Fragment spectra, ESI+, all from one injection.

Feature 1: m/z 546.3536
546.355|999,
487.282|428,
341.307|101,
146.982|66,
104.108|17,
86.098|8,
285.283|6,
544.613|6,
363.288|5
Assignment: Losses from the precursor: C3H9N to 487.282. Fragments: 487.282 C23H45NaO7P+, 341.307 C21H41O3+, 146.982 C2H5NaO4P+, 104.108 C5H14NO+. Probably LPC 18:0, C26H54NO7P, as [M+Na]+. It comes off at 2.2 min.

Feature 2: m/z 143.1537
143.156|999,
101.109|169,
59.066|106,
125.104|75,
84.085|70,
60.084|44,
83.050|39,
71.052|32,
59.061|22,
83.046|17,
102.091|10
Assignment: Ion formula C8H19N2+; adduct and structure open. This scan alone may not settle the call. It comes off at 2.2 min.

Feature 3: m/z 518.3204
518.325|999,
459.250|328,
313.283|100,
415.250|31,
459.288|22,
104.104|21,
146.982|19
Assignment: Losses from the precursor: C3H9N to 459.250. Ion C24H50NNaO7P+, likely [M+Na]+ of C24H50NO7P; structure open. It comes off at 2.2 min.

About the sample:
Study design: Study of how chronic exercise training and an acute exercise session affect metabolic risk factors and adipose tissue in overweight adults. Adipose tissue was sampled before and one hour after a 1 h exercise session. Pooled plasma, lipid standards and experiment pools serve as controls.
Run type: pooled QC
Method: QTOF positive mode
Study: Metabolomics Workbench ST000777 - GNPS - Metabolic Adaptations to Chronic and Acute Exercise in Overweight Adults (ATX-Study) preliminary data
Keywords: Metabolomics Workbench, ST000777, MS analysis
